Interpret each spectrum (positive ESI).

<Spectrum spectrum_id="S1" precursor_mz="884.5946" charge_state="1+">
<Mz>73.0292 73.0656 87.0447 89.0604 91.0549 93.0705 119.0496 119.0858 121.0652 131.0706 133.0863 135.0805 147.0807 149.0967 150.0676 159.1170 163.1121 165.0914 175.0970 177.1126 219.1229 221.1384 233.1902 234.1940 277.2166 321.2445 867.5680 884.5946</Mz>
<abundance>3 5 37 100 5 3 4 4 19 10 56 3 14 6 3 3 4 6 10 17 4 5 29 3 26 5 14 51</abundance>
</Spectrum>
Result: Main product ions: 233.1902 C16H25O+, 133.0863 C6H13O3+, 89.0604 C4H9O2+, 87.0447 C4H7O2+. [M+NH4]+ of C44H82O16; best candidate, uncertain: CC(C)(C)CC(C)(C)c1ccc(OCCOCCOCCOCCOCCOCCOCCOCCOCCOCCOCCOCCOCCOCCOCCO)cc1. Confidence 0.56. Observed at 68 s.
Structure candidates for C44H82O16 [M+NH4]+, most likely first: CC(C)(C)CC(C)(C)c1ccc(OCCOCCOCCOCCOCCOCCOCCOCCOCCOCCOCCOCCOCCOCCOCCO)cc1: 56%; not listed: 44%

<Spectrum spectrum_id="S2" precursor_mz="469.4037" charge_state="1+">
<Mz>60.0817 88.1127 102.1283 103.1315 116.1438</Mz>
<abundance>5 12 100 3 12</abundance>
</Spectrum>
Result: Small ions: 116.1438 C7H18N+, 102.1283 C6H16N+, 88.1127 C5H14N+. No confident formula. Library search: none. Observed at 61 s.

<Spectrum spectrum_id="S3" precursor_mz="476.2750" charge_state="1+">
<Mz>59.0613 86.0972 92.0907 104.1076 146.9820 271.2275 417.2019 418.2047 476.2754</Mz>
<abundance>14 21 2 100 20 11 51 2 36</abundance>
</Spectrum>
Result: Precursor loses C3H9N to 417.2019. Fragment formulas: 417.2019 C18H35NaO7P+, 104.1076 C5H14NO+, 86.0972 C5H12N+. Tentatively the lipid LPC 13:0 (C21H44NO7P, [M+Na]+). Confidence 0.67. Observed at 68 s.

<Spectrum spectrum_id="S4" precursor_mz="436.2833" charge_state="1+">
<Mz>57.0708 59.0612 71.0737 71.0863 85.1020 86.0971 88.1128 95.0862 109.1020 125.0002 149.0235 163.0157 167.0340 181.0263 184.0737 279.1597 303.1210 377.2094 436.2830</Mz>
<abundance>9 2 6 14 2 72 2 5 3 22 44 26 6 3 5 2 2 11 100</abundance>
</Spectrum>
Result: Best ion formula, uncertain: C21H43NO6P+. This ion alone may not settle the call. Confidence 0.76. Observed at 64 s.

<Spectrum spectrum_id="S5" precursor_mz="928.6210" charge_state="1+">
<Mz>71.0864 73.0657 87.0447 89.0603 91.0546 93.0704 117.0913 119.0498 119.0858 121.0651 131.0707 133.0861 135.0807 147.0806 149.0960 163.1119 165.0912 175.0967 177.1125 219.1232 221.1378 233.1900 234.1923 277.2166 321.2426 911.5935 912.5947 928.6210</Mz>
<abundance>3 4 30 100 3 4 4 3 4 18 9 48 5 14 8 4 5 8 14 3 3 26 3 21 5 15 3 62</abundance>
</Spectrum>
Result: Main product ions: 277.2166 C18H29O2+, 233.1900 C16H25O+, 133.0861 C6H13O3+, 121.0651 C8H9O+, 89.0603 C4H9O2+, 87.0447 C4H7O2+. Tentatively CC(C)(C)CC(C)(C)c1ccc(OCCOCCOCCOCCOCCOCCOCCOCCOCCOCCOCCOCCOCCOCCOCCOCCO)cc1 or a related isomer (C46H86O17, [M+NH4]+). Confidence 0.51. Observed at 68 s.
Structure candidates for C46H86O17 [M+NH4]+, most likely first: CC(C)(C)CC(C)(C)c1ccc(OCCOCCOCCOCCOCCOCCOCCOCCOCCOCCOCCOCCOCCOCCOCCOCCO)cc1: 32%; CCCCCCCCc1ccc(OCCOCCOCCOCCOCCOCCOCCOCCOCCOCCOCCOCCOCCOCCOCCOCCO)cc1: 14%; not listed: 54%

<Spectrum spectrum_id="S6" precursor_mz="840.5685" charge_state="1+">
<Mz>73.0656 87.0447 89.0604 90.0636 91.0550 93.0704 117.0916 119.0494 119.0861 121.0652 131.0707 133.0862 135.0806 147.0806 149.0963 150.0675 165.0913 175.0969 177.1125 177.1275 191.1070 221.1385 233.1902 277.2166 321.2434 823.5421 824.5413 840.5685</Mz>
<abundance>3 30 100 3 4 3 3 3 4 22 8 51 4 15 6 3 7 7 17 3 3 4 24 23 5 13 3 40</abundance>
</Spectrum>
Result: C42H82NO15+; most likely C42H78O15 as [M+NH4]+. No structure assigned. Confidence 0.73. Observed at 68 s.
Structure candidates for C42H78O15 [M+NH4]+, most likely first: Triton X-100.14, CC(C)(C)CC(C)(C)c1ccc(OCCOCCOCCOCCOCCOCCOCCOCCOCCOCCOCCOCCOCCOCCO)cc1: 30%; CCCCCCCCc1ccc(OCCOCCOCCOCCOCCOCCOCCOCCOCCOCCOCCOCCOCCOCCO)cc1: 15%; not listed: 55%

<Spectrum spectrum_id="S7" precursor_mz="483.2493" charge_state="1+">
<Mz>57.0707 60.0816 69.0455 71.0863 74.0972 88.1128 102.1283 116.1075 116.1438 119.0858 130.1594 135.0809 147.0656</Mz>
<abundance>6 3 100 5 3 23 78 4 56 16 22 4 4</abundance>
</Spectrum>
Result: Small ions: 130.1594 C8H20N+, 119.0858 C9H11+, 116.1438 C7H18N+, 102.1283 C6H16N+, 88.1128 C5H14N+. No confident formula. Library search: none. Observed at 59 s.

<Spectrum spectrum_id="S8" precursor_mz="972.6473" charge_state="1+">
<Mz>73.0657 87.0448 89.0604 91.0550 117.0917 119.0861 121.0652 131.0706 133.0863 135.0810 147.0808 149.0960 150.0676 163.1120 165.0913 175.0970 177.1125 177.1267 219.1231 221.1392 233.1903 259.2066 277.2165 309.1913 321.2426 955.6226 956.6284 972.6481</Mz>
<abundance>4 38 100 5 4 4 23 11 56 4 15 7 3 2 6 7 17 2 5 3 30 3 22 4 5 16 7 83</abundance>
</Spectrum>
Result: Precursor loses NH3 to 955.6226. Peaks explained: 133.0863 C6H13O3+, 89.0604 C4H9O2+, 87.0448 C4H7O2+. C48H94NO18+; most likely C48H90O18 as [M+NH4]+. No structure assigned. Confidence 0.71. Observed at 66 s.
Structure candidates for C48H90O18 [M+NH4]+, most likely first: CC(C)(C)CC(C)(C)c1ccc(OCCOCCOCCOCCOCCOCCOCCOCCOCCOCCOCCOCCOCCOCCOCCOCCOCCO)cc1: 41%; CCCCCCCCc1ccc(OCCOCCOCCOCCOCCOCCOCCOCCOCCOCCOCCOCCOCCOCCOCCOCCOCCO)cc1: 9%; not listed: 50%

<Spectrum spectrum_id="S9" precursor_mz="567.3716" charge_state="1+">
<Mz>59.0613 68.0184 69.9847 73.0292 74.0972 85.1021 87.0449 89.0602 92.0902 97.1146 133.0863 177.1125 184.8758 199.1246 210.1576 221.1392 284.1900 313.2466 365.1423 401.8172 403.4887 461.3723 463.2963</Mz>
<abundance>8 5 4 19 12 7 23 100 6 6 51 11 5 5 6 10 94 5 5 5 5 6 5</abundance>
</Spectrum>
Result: The ion at 284.1900 would be the monomer if this is a proton-bound dimer. Small ions: 133.0863 C6H13O3+, 89.0602 C4H9O2+, 74.0972 C4H12N+, 73.0292 C3H5O2+. Often a marker: 133.0863 (polyethylene glycol unit), 89.0602 (polyethylene glycol unit); isomers are possible. No confident formula. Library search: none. Observed at 61 s.

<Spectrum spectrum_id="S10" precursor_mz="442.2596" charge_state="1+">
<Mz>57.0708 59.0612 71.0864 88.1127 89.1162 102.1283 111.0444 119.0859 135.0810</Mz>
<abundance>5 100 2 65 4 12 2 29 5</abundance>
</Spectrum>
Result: Small ions: 119.0859 C9H11+, 102.1283 C6H16N+, 88.1127 C5H14N+. No confident formula. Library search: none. Observed at 67 s.

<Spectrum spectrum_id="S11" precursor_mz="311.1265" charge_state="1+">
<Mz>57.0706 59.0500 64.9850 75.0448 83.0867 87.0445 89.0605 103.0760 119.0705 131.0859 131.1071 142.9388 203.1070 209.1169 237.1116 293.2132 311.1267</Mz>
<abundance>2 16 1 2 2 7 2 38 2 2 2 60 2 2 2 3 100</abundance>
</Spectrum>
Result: Small ions: 103.0760 C5H11O2+, 87.0445 C4H7O2+. No confident formula. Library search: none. Observed at 62 s.

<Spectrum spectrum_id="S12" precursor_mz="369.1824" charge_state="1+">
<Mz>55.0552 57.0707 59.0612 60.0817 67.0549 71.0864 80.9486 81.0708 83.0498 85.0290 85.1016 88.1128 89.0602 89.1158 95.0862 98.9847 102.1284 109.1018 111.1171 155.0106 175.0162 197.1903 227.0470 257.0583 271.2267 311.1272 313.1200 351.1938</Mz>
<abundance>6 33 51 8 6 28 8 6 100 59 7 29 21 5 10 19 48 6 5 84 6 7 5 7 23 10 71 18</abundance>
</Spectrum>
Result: Precursor loses C4H8 to 313.1200. Small ions: 109.1018 C8H13+, 102.1284 C6H16N+, 95.0862 C7H11+, 89.0602 C4H9O2+, 88.1128 C5H14N+, 85.1016 C6H13+, 85.0290 C4H5O2+, 83.0498 C5H7O+. Often a marker: 89.0602 (polyethylene glycol unit), 85.0290 (the acylcarnitine marker); isomers are possible. No confident formula. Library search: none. Observed at 64 s.

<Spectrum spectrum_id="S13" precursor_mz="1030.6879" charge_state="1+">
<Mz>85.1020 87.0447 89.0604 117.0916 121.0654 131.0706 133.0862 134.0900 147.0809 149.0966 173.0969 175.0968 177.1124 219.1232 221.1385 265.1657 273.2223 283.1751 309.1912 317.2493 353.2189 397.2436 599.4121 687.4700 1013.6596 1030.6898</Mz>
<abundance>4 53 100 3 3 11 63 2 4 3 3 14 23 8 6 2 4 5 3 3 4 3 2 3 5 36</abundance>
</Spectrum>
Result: Fragments: 133.0862 C6H13O3+, 89.0604 C4H9O2+, 87.0447 C4H7O2+. Likely CCCCCCCCCc1ccc(OCCOCCOCCOCCOCCOCCOCCOCCOCCOCCOCCOCCOCCOCCOCCOCCOCCOCCO)cc1 (C51H96O19, [M+NH4]+). Confidence 0.71. Observed at 63 s.
Structure candidates for C51H96O19 [M+NH4]+, most likely first: CCCCCCCCCc1ccc(OCCOCCOCCOCCOCCOCCOCCOCCOCCOCCOCCOCCOCCOCCOCCOCCOCCOCCO)cc1: 71%; not listed: 29%

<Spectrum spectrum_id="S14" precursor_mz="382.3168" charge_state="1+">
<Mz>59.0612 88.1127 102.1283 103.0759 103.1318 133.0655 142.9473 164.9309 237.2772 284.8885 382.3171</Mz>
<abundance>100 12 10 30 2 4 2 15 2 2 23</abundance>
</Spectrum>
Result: Small ions: 103.0759 C5H11O2+, 102.1283 C6H16N+, 88.1127 C5H14N+. No confident formula. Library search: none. Observed at 67 s.

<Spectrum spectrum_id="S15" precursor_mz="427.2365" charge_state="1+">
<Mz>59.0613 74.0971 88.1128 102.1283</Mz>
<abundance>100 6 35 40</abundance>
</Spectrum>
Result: Small ions: 102.1283 C6H16N+, 88.1128 C5H14N+, 74.0971 C4H12N+. No confident formula. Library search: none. Observed at 65 s.

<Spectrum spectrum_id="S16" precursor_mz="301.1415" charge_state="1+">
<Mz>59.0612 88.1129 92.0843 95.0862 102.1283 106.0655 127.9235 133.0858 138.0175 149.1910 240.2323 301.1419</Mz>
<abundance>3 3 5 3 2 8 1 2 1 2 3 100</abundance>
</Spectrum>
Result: Best ion formula, uncertain: C16H22NaO4+. A better scan would help confirm this. Observed at 67 s.

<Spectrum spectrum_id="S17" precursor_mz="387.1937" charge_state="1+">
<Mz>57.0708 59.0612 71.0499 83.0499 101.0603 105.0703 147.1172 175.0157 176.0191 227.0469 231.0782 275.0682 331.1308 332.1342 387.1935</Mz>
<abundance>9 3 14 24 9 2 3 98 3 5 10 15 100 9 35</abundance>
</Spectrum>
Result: Precursor loses C4H8 to 331.1308. Fragment formulas: 331.1308 C17H19N2O5+, 275.0682 C13H11N2O5+, 83.0499 C5H7O+, 71.0499 C4H7O+. Best ion formula, uncertain: C21H27N2O5+. Confidence 0.75. Observed at 60 s.

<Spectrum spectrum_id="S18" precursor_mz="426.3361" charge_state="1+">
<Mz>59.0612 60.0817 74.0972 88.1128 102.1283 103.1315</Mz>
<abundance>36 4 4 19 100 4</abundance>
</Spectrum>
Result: Small ions: 102.1283 C6H16N+, 88.1128 C5H14N+. No confident formula. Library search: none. Observed at 61 s.

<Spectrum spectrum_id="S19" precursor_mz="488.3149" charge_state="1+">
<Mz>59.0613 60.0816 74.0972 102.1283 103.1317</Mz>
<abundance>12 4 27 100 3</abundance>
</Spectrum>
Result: Small ions: 102.1283 C6H16N+, 74.0972 C4H12N+. Candidate ion formulas, none certain: C25H47NO6P+ (68% of fragment height). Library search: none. Observed at 61 s.

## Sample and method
Organism: Homo sapiens
Material: plasma
Method: positive mode (ESI+)
Extract: chloroform/methanol (2:1)
Data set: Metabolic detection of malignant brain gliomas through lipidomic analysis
Keywords: Malignant brain gliomas, Lipidomics
MassIVE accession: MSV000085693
